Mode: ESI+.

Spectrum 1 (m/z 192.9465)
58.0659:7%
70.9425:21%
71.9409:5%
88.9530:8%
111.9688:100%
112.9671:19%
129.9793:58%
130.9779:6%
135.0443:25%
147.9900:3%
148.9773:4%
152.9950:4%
Reads as inorganic or metal-containing ion. Confidence 0.80. Elutes at 626 s.

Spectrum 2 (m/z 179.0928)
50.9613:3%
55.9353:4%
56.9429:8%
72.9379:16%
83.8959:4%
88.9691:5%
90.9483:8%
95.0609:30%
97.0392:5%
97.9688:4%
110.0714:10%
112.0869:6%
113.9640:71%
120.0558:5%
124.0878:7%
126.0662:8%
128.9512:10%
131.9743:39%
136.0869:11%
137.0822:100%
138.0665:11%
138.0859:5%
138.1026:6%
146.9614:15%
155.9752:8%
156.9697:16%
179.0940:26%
Best ion formula, uncertain: C8H11N4O+. Elutes at 647 s.

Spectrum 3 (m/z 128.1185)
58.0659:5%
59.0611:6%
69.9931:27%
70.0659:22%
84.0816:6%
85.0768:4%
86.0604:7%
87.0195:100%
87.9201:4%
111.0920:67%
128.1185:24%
Best ion formula, uncertain: C6H14N3+. Elutes at 650 s.

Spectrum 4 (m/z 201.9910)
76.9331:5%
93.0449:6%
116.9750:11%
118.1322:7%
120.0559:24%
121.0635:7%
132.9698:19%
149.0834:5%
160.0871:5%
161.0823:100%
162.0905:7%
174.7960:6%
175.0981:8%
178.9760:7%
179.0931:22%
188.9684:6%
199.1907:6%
Reads as iron adduct ion (FeC4H8N3O3+). A better scan would help confirm this. Confidence 0.94. Elutes at 666 s.

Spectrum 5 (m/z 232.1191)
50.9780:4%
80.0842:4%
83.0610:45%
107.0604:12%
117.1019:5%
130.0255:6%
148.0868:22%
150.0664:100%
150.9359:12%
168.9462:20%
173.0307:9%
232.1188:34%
Ion C11H14N5O+, likely [M+H]+ of C11H13N5O; structure open. A better scan would help confirm this. Confidence 0.78. Elutes at 667 s.
Annotated peaks: 83.0610: C4H7N2+ (loss of C7H7N3O); 107.0604: C6H7N2+ (loss of C5H7N3O); 148.0868: C8H10N3+ (loss of C3H4N2O); 150.0664: C7H8N3O+ (loss of C4H6N2); 232.1188: C11H14N5O+ (precursor)

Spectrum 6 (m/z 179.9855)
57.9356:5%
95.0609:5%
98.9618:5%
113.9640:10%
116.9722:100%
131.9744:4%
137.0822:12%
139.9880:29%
Reads as iron adduct ion (FeC5H6N3O+). Confidence 0.97. Elutes at 715 s.

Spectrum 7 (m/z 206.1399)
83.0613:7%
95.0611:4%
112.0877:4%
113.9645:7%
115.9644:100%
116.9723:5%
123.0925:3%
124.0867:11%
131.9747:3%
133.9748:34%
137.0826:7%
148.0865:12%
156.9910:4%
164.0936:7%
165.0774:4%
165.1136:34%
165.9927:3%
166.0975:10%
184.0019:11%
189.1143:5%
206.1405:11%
Best ion formula, uncertain: C10H16N5+. This ion alone may not settle the call. Much of the strong signal is not assigned to this ion. Elutes at 743 s.

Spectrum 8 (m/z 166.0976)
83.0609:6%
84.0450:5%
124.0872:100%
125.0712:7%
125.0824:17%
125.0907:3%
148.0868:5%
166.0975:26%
Ion C8H12N3O+, likely [M+H]+ of C8H11N3O; structure open. Confidence 0.89. Elutes at 769 s.
Annotated peaks: 83.0609: C4H7N2+ (loss of C4H5NO); 84.0450: C4H6NO+ (loss of C4H6N2); 124.0872: C6H10N3+ (loss of C2H2O); 125.0712: C6H9N2O+ (loss of C2H3N); 148.0868: C8H10N3+ (loss of H2O); 166.0975: C8H12N3O+ (precursor)
Chance of each structure for C8H11N3O [M+H]+: 0.09 N-(2,5-dimethylpyrimidin-4-yl)acetamide, CC(=O)Nc1nc(C)ncc1C (in silico); 0.04 CC(=O)Nc1cnc(C)nc1C (in silico); 0.04 CC(=O)Nc1nc(C)cnc1C (in silico); 0.83 other

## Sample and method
MS platform: Q Exactive
Method: C18 RP UHPLC, Q Exactive, positive mode
Run type: blank
Data set: Lab Serum Samples 11122019
Accession: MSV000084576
